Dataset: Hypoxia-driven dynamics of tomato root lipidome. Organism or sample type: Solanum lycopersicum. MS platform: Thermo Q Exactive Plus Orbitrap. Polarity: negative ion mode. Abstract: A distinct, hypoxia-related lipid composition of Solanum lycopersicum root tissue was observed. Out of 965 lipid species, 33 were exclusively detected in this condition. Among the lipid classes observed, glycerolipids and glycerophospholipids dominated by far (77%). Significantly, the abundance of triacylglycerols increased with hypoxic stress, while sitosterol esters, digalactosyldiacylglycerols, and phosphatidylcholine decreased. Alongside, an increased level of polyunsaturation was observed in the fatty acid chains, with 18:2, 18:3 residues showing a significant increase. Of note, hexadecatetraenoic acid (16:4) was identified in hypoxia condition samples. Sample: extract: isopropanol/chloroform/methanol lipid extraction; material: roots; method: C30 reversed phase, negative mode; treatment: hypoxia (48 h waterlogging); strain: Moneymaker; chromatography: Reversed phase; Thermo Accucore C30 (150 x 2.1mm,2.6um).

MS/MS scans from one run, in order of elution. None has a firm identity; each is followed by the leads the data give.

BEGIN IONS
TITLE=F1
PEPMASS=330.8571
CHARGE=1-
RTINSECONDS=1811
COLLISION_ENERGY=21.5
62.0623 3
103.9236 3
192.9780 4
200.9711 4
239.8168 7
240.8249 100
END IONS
Reads as inorganic or metal-containing ion. This scan alone may not settle the call.

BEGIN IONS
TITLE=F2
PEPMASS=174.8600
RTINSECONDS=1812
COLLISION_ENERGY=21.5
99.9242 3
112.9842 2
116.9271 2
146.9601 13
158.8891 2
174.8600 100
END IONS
Reads as inorganic or metal-containing ion.

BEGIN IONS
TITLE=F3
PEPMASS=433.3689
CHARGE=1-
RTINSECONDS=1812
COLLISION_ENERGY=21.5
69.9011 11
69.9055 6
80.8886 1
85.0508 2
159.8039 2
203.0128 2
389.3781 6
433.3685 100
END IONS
Tentative composition C28H49O3-. This scan alone may not settle the call.

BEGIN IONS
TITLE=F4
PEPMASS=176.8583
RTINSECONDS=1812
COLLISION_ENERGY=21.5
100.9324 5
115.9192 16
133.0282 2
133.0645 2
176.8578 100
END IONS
Reads as inorganic or metal-containing ion.

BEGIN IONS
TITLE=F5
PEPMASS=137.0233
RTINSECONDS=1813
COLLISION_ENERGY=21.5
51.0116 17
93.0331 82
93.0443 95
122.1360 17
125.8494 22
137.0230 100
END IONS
Reads as inorganic or metal-containing ion. This scan alone may not settle the call. The spectrum may be mixed.

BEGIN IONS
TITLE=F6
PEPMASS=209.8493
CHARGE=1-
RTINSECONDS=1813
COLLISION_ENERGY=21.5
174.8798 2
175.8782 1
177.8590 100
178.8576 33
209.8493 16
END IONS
Reads as inorganic or metal-containing ion.

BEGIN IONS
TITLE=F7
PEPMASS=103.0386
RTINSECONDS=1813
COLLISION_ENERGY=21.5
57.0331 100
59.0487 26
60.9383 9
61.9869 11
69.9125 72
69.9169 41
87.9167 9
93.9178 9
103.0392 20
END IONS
Mass differences fit CO2 to 59.0487, CH2O2 to 57.0331. No confident formula. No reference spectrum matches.

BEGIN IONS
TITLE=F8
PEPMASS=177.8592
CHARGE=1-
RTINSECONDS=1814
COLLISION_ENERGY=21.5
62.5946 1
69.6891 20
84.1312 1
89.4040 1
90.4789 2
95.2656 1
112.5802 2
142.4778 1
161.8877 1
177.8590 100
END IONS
Reads as inorganic or metal-containing ion. This scan alone may not settle the call.
